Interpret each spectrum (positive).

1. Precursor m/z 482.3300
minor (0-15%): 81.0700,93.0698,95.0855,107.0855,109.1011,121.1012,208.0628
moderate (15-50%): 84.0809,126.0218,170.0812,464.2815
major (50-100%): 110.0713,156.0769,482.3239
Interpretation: Low-mass fragments fit 109.1011 C8H13+, 107.0855 C8H11+, 95.0855 C7H11+, 93.0698 C7H9+, 84.0809 C5H10N+, 81.0700 C6H9+. Often a marker: 84.0809 (lysine or pipecolate immonium); isomers are possible. Retention time: 3.4 min.

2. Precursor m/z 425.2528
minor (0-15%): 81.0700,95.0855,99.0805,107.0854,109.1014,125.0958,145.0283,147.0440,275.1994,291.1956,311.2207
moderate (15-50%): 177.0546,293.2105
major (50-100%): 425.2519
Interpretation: Ion formula probably C23H37O7+. This scan alone may not settle the call. Retention time: 3.5 min.
Peak formulas, by exact mass: 425.2519 C23H37O7+ (precursor); 311.2207 C18H31O4+; 293.2105 C18H29O3+; 291.1956 C18H27O3+; 275.1994 C18H27O2+; 177.0546 C10H9O3+; 147.0440 C9H7O2+; 145.0283 C9H5O2+; 125.0958 C8H13O+; 109.1014 C8H13+; 107.0854 C8H11+; 99.0805 C6H11O+; 95.0855 C7H11+; 81.0700 C6H9+

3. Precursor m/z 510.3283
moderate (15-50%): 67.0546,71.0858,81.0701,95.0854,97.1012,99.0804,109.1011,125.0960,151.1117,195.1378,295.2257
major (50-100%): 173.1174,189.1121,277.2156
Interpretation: C24H48NO10+; most likely C24H44O10 as [M+NH4]+. No structure assigned. Retention time: 3.4 min.
Peak formulas, by exact mass: 277.2156 C18H29O2+; 195.1378 C12H19O2+; 189.1121 C9H17O4+; 173.1174 C9H17O3+; 151.1117 C10H15O+; 125.0960 C8H13O+; 109.1011 C8H13+; 99.0804 C6H11O+; 97.1012 C7H13+; 95.0854 C7H11+; 81.0701 C6H9+; 71.0858 C5H11+; 67.0546 C5H7+

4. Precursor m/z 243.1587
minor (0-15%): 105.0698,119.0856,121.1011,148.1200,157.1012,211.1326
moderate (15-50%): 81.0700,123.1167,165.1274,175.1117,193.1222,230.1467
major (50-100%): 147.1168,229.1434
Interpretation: A weak lead: FA 12:2;O2 methyl ester, C13H22O4, [M+H]+. Retention time: 3.5 min.
Peak formulas, by exact mass: 229.1434 C12H21O4+; 211.1326 C12H19O3+; 193.1222 C12H17O2+; 175.1117 C12H15O+; 165.1274 C11H17O+; 157.1012 C12H13+; 147.1168 C11H15+; 123.1167 C9H15+; 119.0856 C9H11+; 105.0698 C8H9+; 81.0700 C6H9+

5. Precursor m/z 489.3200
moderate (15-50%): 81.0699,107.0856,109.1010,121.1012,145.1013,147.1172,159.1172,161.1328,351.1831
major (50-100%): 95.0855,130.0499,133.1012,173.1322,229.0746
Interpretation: Low-mass fragments fit 173.1322 C13H17+, 161.1328 C12H17+, 159.1172 C12H15+, 147.1172 C11H15+, 145.1013 C11H13+, 130.0499 C5H8NO3+, 109.1010 C8H13+, 107.0856 C8H11+, 95.0855 C7H11+, 81.0699 C6H9+. Retention time: 3.5 min.

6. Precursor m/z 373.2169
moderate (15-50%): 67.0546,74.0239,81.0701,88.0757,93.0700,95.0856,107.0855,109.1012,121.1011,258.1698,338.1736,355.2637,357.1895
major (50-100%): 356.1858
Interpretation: Low-mass fragments fit 109.1012 C8H13+, 107.0855 C8H11+, 95.0856 C7H11+, 93.0700 C7H9+, 88.0757 C4H10NO+, 81.0701 C6H9+, 74.0239 C2H4NO2+, 67.0546 C5H7+. Retention time: 3.5 min.

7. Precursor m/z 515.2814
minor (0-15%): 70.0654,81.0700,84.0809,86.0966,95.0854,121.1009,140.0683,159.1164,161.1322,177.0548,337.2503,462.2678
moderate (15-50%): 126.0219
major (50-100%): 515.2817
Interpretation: Low-mass fragments fit 161.1322 C12H17+, 159.1164 C12H15+, 95.0854 C7H11+, 86.0966 C5H12N+, 84.0809 C5H10N+, 81.0700 C6H9+, 70.0654 C4H8N+. Often a marker: 86.0966 (leucine or isoleucine immonium), 84.0809 (lysine or pipecolate immonium), 70.0654 (proline immonium); isomers are possible. Retention time: 3.4 min.

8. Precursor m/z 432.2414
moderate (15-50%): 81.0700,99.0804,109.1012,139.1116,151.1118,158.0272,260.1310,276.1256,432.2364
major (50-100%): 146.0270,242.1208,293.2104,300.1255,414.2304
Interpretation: Ion formula probably C21H38NO6S+. This scan alone may not settle the call. Retention time: 3.6 min.
Peak formulas, by exact mass: 432.2364 C21H38NO6S+ (precursor); 414.2304 C21H36NO5S+; 300.1255 C14H22NO4S+; 293.2104 C18H29O3+; 276.1256 C12H22NO4S+; 260.1310 C12H22NO3S+; 242.1208 C12H20NO2S+; 158.0272 C6H8NO2S+; 151.1118 C10H15O+; 146.0270 C5H8NO2S+; 139.1116 C9H15O+; 109.1012 C8H13+; 99.0804 C6H11O+; 81.0700 C6H9+

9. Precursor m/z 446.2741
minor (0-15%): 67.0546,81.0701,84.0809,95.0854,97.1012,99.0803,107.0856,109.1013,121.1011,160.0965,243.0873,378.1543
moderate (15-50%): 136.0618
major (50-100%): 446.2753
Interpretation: Low-mass fragments fit 109.1013 C8H13+, 107.0856 C8H11+, 97.1012 C7H13+, 95.0854 C7H11+, 84.0809 C5H10N+, 81.0701 C6H9+, 67.0546 C5H7+. Often a marker: 84.0809 (lysine or pipecolate immonium); isomers are possible. Retention time: 3.5 min.

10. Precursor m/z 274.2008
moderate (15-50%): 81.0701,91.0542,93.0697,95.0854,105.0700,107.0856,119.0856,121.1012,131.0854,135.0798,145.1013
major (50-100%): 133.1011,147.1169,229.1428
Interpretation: C14H28NO4+; most likely C14H27NO4 as [M+H]+. No structure assigned. Retention time: 3.5 min.
Peak formulas, by exact mass: 229.1428 C12H21O4+; 147.1169 C11H15+; 145.1013 C11H13+; 135.0798 C9H11O+; 131.0854 C10H11+; 119.0856 C9H11+; 107.0856 C8H11+; 105.0700 C8H9+; 95.0854 C7H11+; 93.0697 C7H9+; 91.0542 C7H7+; 81.0701 C6H9+

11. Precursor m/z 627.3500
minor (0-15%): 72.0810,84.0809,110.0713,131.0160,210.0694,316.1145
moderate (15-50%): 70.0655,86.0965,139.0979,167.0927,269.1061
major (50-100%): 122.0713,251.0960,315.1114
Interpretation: Low-mass fragments fit 86.0965 C5H12N+, 84.0809 C5H10N+, 72.0810 C4H10N+, 70.0655 C4H8N+. Often a marker: 86.0965 (leucine or isoleucine immonium), 70.0655 (proline immonium); isomers are possible. Retention time: 3.4 min.

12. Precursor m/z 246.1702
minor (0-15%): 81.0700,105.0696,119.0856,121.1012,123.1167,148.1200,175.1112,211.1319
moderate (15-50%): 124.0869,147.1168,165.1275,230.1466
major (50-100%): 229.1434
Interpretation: A weak lead: FA 12:2;O2, C12H20O4, [M+NH4]+. Retention time: 3.5 min.
Peak formulas, by exact mass: 229.1434 C12H21O4+; 211.1319 C12H19O3+; 175.1112 C12H15O+; 165.1275 C11H17O+; 147.1168 C11H15+; 123.1167 C9H15+; 119.0856 C9H11+; 105.0696 C8H9+; 81.0700 C6H9+

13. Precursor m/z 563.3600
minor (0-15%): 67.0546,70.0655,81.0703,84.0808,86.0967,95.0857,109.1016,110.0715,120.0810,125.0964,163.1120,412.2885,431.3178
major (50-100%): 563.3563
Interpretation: Mass differences fit C5H8O4 to 431.3178. Low-mass fragments fit 120.0810 C8H10N+, 109.1016 C8H13+, 95.0857 C7H11+, 86.0967 C5H12N+, 84.0808 C5H10N+, 81.0703 C6H9+, 70.0655 C4H8N+, 67.0546 C5H7+. Often a marker: 120.0810 (phenylalanine immonium), 86.0967 (leucine or isoleucine immonium), 84.0808 (lysine or pipecolate immonium); isomers are possible. Retention time: 3.4 min.

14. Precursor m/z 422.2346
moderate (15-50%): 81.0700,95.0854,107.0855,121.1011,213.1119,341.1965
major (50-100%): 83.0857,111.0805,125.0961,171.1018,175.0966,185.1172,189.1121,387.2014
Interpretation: Low-mass fragments fit 107.0855 C8H11+, 95.0854 C7H11+, 83.0857 C6H11+, 81.0700 C6H9+. Ranked ion formulas (unconfirmed): C23H36NO4S+ (score 0.47, explains 100%). Retention time: 3.4 min.

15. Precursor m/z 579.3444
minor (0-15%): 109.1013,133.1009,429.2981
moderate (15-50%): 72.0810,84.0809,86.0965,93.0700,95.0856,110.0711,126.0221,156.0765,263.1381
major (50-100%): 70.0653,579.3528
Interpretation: Low-mass fragments fit 109.1013 C8H13+, 95.0856 C7H11+, 93.0700 C7H9+, 86.0965 C5H12N+, 84.0809 C5H10N+, 72.0810 C4H10N+, 70.0653 C4H8N+. Often a marker: 86.0965 (leucine or isoleucine immonium), 84.0809 (lysine or pipecolate immonium), 70.0653 (proline immonium); isomers are possible. Retention time: 3.4 min.

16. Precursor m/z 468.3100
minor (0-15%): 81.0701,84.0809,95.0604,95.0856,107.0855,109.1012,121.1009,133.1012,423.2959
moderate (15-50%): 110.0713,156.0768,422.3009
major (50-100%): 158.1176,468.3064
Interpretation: Ion formula probably C22H47NO7P+. The call may need more than this one scan. Retention time: 3.4 min.
Peak formulas, by exact mass: 468.3064 C22H47NO7P+ (precursor); 422.3009 C21H45NO5P+; 158.1176 C8H16NO2+; 109.1012 C8H13+; 107.0855 C8H11+; 95.0856 C7H11+; 84.0809 C5H10N+; 81.0701 C6H9+

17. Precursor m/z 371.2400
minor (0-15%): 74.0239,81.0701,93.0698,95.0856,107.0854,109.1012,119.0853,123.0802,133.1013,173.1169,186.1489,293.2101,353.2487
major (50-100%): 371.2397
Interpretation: Low-mass fragments fit 119.0853 C9H11+, 109.1012 C8H13+, 107.0854 C8H11+, 95.0856 C7H11+, 93.0698 C7H9+, 81.0701 C6H9+, 74.0239 C2H4NO2+. Retention time: 3.4 min.

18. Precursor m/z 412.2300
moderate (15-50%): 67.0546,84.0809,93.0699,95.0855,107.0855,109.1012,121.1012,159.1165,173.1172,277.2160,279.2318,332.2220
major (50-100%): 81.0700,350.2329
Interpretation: Low-mass fragments fit 159.1165 C12H15+, 109.1012 C8H13+, 107.0855 C8H11+, 95.0855 C7H11+, 93.0699 C7H9+, 84.0809 C5H10N+, 81.0700 C6H9+, 67.0546 C5H7+. Often a marker: 84.0809 (lysine or pipecolate immonium); isomers are possible. Ranked ion formulas (unconfirmed): C21H34NO7+ (score 0.20, explains 100%). Retention time: 3.5 min.

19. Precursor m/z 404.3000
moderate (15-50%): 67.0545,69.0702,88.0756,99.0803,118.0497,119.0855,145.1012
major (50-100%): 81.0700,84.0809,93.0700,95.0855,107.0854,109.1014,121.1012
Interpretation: Ion formula probably C21H42NO6+. This scan alone may not settle the call. Retention time: 3.5 min.
Peak formulas, by exact mass: 145.1012 C11H13+; 119.0855 C9H11+; 109.1014 C8H13+; 107.0854 C8H11+; 99.0803 C6H11O+; 95.0855 C7H11+; 93.0700 C7H9+; 81.0700 C6H9+; 69.0702 C5H9+; 67.0545 C5H7+

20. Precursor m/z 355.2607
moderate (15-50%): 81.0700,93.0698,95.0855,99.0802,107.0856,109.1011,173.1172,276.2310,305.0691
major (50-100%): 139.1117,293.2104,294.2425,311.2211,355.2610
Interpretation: Low-mass fragments fit 109.1011 C8H13+, 107.0856 C8H11+, 95.0855 C7H11+, 93.0698 C7H9+, 81.0700 C6H9+. Ranked ion formulas (unconfirmed): C19H35N2O4+ (score 0.12, explains 92%). Retention time: 3.5 min.

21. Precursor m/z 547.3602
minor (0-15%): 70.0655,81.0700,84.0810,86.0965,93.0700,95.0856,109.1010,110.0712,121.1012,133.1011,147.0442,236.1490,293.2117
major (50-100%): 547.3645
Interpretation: Low-mass fragments fit 109.1010 C8H13+, 95.0856 C7H11+, 93.0700 C7H9+, 86.0965 C5H12N+, 84.0810 C5H10N+, 81.0700 C6H9+, 70.0655 C4H8N+. Often a marker: 86.0965 (leucine or isoleucine immonium), 84.0810 (lysine or pipecolate immonium), 70.0655 (proline immonium); isomers are possible. Retention time: 3.5 min.

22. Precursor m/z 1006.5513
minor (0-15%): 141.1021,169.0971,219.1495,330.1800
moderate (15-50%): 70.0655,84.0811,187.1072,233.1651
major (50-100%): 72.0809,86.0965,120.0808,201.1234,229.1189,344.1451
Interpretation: C47H76N9O15+; most likely C47H75N9O15 as [M+H]+. No structure assigned. Retention time: 3.6 min.
Peak formulas, by exact mass: 233.1651 C14H21N2O+; 219.1495 C13H19N2O+; 201.1234 C9H17N2O3+; 187.1072 C8H15N2O3+; 169.0971 C8H13N2O2+; 141.1021 C7H13N2O+; 120.0808 C8H10N+; 86.0965 C5H12N+; 84.0811 C5H10N+; 72.0809 C4H10N+; 70.0655 C4H8N+

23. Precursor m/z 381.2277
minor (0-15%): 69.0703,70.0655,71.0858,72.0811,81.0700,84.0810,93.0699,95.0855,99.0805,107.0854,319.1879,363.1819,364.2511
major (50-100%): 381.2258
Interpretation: Low-mass fragments fit 107.0854 C8H11+, 95.0855 C7H11+, 93.0699 C7H9+, 84.0810 C5H10N+, 81.0700 C6H9+, 72.0811 C4H10N+, 71.0858 C5H11+, 70.0655 C4H8N+, 69.0703 C5H9+. Often a marker: 84.0810 (lysine or pipecolate immonium), 70.0655 (proline immonium); isomers are possible. Ranked ion formulas (unconfirmed): C22H29N4O2+ (score 0.17, explains 79%). Retention time: 3.5 min.

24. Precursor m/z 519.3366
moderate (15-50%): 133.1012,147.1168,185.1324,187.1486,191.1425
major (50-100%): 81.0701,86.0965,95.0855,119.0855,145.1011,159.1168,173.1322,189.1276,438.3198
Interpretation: Low-mass fragments fit 173.1322 C13H17+, 159.1168 C12H15+, 147.1168 C11H15+, 145.1011 C11H13+, 119.0855 C9H11+, 95.0855 C7H11+, 86.0965 C5H12N+, 81.0701 C6H9+. Often a marker: 86.0965 (leucine or isoleucine immonium); isomers are possible. Retention time: 3.5 min.

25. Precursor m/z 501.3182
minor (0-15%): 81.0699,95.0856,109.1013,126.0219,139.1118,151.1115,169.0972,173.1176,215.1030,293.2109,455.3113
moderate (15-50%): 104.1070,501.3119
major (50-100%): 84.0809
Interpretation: Mass differences fit CH2O2 to 455.3113. Ranked ion formulas (unconfirmed): C25H45N2O8+ (score 0.66, explains 92%). If right, neutral C25H44N2O8, [M+H]+. Assuming C25H45N2O8+: assigned ions: 455.3113 C24H43N2O6+, 293.2109 C18H29O3+, 215.1030 C9H15N2O4+, 173.1176 C9H17O3+, 169.0972 C8H13N2O2+, 151.1115 C10H15O+, 139.1118 C9H15O+, 109.1013 C8H13+, 104.1070 C5H14NO+, 95.0856 C7H11+, 84.0809 C5H10N+, 81.0699 C6H9+. Retention time: 3.5 min.

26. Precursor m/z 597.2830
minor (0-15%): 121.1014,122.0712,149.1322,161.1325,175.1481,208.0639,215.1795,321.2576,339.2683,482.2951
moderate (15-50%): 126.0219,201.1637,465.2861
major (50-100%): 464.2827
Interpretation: Likely Taurochenodeoxycholic acid 3-sulfate, CC(CCC(=O)NCCS(=O)(=O)O)C1CCC2C3C(O)CC4CC(OS(=O)(=O)O)CCC4(C)C3CCC12C or a close isomer (C26H45NO9S2, [M+NH4]+). Retention time: 3.5 min.
Possible structures for C26H45NO9S2 [M+NH4]+ (probability): Taurochenodeoxycholic acid 3-sulfate, CC(CCC(=O)NCCS(=O)(=O)O)C1CCC2C3C(O)CC4CC(OS(=O)(=O)O)CCC4(C)C3CCC12C 0.38; Taurochenodeoxycholic acid 7-sulfate, CC(CCC(=O)NCCS(=O)(=O)O)C1CCC2C3C(OS(=O)(=O)O)CC4CC(O)CCC4(C)C3CCC12C 0.12; taurodeoxycholic acid 3-sulfate, CC(CCC(=O)NCCS(=O)(=O)O)C1CCC2C3CCC4CC(OS(=O)(=O)O)CCC4(C)C3CC(O)C12C 0.09; none of these 0.41
Peak formulas, by exact mass: 482.2951 C23H48NO5S2+; 464.2827 C22H42NO9+; 339.2683 C24H35O+; 215.1795 C16H23+; 208.0639 C7H14NO4S+; 201.1637 C15H21+; 175.1481 C13H19+; 161.1325 C12H17+; 149.1322 C11H17+; 126.0219 C2H8NO3S+

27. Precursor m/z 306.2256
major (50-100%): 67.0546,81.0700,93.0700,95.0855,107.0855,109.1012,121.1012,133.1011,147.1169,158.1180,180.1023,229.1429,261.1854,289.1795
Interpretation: Low-mass fragments fit 147.1169 C11H15+, 109.1012 C8H13+, 107.0855 C8H11+, 95.0855 C7H11+, 93.0700 C7H9+, 81.0700 C6H9+, 67.0546 C5H7+. Retention time: 3.5 min.

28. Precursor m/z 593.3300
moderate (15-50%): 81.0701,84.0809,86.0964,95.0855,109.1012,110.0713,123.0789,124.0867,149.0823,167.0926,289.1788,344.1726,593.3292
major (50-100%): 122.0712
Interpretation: Low-mass fragments fit 109.1012 C8H13+, 95.0855 C7H11+, 86.0964 C5H12N+, 84.0809 C5H10N+, 81.0701 C6H9+. Often a marker: 86.0964 (leucine or isoleucine immonium), 84.0809 (lysine or pipecolate immonium); isomers are possible. Retention time: 3.5 min.

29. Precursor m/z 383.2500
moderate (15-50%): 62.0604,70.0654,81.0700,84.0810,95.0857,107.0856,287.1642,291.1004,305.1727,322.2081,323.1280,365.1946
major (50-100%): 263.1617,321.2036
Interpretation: Low-mass fragments fit 107.0856 C8H11+, 95.0857 C7H11+, 84.0810 C5H10N+, 81.0700 C6H9+, 70.0654 C4H8N+, 62.0604 C2H8NO+. Often a marker: 84.0810 (lysine or pipecolate immonium), 70.0654 (proline immonium); isomers are possible. Retention time: 3.4 min.

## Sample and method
Species: Mus musculus
Mass spectrometer: Q Exactive
Preparation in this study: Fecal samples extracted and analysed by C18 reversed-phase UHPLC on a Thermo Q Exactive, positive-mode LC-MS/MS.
Material: feces
Strain: C57BL/6N
Latitude and longitude as deposited: 42.06 N, 87.67 W
Time: before sleep disruption
Method: C18 RP UHPLC, Q Exactive, positive mode
Medium: regular chow diet
Treatment: control (no sleep disruption)
Dataset: ONR MouseStudy
MassIVE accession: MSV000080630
